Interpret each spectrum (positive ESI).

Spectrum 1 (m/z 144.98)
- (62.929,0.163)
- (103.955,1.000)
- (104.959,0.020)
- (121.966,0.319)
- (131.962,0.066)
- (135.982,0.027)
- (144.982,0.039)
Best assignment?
Likely inorganic or metal-containing ion. tR 13.1 min.

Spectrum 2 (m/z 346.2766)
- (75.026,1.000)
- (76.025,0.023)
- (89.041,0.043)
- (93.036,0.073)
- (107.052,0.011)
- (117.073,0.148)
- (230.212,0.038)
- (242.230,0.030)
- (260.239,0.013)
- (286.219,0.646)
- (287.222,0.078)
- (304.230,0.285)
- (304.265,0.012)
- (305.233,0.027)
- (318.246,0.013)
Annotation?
Formula: undetermined. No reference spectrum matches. tR 13.3 min.

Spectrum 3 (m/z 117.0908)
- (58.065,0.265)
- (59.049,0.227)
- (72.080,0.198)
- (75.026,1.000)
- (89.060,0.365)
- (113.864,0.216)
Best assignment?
Fragments with one fitting formula: 89.060 C4H9O2+, 72.080 C4H10N+, 59.049 C3H7O+, 58.065 C3H8N+. Possible markers: 89.060 (polyethylene glycol unit). Formula: undetermined. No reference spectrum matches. tR 12.8 min.

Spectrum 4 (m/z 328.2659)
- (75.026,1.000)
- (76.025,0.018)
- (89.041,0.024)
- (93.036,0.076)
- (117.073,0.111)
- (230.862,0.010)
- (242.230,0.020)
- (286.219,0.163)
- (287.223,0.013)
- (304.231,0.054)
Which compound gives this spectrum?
Formula: undetermined. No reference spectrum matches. tR 13.3 min.

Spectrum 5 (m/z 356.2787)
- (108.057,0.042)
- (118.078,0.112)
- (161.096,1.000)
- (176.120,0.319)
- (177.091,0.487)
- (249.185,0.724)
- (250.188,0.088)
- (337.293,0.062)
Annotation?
Formula: undetermined. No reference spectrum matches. tR 12.8 min.

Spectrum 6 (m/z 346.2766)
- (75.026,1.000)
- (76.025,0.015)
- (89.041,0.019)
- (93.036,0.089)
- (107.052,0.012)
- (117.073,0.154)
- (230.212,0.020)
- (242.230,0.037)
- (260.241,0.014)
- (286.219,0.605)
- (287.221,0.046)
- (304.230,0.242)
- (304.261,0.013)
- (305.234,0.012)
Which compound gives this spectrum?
Formula: undetermined. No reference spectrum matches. tR 12.9 min.

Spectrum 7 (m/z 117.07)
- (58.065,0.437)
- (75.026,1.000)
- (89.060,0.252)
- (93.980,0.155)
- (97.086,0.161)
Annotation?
Formula: undetermined. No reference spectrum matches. tR 12.8 min.

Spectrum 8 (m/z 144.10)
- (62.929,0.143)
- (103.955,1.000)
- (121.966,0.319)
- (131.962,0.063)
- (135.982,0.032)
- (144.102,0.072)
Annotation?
Likely inorganic or metal-containing ion. tR 13.1 min.

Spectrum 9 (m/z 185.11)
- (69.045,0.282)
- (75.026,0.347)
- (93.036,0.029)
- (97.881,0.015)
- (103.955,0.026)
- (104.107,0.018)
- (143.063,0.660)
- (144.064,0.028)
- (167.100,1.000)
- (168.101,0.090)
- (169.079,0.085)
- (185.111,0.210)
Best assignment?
Fragments with one fitting formula: 69.045 C3H5N2+. Formula: undetermined. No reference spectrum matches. tR 13.4 min.

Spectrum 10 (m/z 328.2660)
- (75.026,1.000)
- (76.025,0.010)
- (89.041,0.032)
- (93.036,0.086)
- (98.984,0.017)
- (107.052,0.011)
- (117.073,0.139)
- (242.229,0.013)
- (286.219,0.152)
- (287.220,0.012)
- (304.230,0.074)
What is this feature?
Formula: undetermined. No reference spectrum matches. tR 13.0 min.

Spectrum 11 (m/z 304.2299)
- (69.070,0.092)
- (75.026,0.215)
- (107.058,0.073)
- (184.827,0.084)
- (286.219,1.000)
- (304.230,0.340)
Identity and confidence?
Fragments with one fitting formula: 69.070 C5H9+. Formula: undetermined. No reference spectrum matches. tR 13.0 min.

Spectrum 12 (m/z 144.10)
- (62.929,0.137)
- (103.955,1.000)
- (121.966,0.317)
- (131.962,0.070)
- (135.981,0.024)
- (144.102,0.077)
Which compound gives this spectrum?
Likely inorganic or metal-containing ion. tR 13.3 min.

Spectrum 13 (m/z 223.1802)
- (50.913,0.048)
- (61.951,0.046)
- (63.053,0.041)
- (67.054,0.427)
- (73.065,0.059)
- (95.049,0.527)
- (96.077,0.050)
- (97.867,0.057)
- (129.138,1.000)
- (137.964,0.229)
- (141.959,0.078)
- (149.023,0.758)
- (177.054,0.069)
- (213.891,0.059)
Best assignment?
Fragments with one fitting formula: 129.138 C7H17N2+, 67.054 C5H7+. Formula: undetermined. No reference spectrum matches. tR 13.1 min.

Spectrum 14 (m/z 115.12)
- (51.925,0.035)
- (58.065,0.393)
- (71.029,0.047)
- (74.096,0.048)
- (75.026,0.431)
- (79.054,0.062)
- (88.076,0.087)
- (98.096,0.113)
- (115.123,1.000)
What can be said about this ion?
Possibly a dimer of the ion at 58.065. Formula: undetermined. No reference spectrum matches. tR 12.8 min.

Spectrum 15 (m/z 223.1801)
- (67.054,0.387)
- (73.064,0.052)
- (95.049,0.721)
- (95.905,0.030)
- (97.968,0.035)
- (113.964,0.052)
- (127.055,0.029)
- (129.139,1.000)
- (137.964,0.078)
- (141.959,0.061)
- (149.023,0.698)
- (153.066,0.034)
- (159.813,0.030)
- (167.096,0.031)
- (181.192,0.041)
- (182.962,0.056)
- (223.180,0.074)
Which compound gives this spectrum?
Fragments with one fitting formula: 129.139 C7H17N2+, 67.054 C5H7+. Formula: undetermined. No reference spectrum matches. tR 12.8 min.

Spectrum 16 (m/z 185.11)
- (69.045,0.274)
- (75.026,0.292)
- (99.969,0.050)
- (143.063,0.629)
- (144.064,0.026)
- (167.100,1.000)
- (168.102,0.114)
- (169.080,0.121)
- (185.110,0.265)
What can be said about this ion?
Fragments with one fitting formula: 69.045 C3H5N2+. Formula: undetermined. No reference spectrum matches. tR 13.2 min.

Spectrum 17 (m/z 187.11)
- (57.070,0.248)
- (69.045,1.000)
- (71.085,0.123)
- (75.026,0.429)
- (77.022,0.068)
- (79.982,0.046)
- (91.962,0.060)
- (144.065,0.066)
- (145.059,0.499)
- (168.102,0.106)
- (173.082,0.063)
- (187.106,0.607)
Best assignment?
Fragments with one fitting formula: 71.085 C5H11+, 57.070 C4H9+. Formula: undetermined. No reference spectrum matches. tR 12.8 min.

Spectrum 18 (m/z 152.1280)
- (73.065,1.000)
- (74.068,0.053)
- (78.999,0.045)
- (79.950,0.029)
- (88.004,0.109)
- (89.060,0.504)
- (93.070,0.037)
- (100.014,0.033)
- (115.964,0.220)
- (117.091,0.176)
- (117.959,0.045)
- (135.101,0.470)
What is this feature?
Fragments with one fitting formula: 135.101 C6H15O3+. Formula: undetermined. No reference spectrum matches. tR 12.9 min.

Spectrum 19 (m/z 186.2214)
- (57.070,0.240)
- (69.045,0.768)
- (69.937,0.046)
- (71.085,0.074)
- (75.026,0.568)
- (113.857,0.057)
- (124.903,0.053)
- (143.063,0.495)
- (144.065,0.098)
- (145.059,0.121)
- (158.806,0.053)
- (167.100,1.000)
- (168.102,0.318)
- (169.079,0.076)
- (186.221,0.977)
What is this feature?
Fragments with one fitting formula: 71.085 C5H11+, 57.070 C4H9+. Formula: undetermined. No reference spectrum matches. tR 12.8 min.

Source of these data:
Listed for the study as a whole: Bacteria, Fungi
Acquired on: Q Exactive Plus
Study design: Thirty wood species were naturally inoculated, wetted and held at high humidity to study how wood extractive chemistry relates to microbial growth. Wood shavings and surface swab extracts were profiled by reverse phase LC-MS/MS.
Method: reverse phase LC-MS/MS, Q Exactive Plus
Extract: ethanol swab extract
Material: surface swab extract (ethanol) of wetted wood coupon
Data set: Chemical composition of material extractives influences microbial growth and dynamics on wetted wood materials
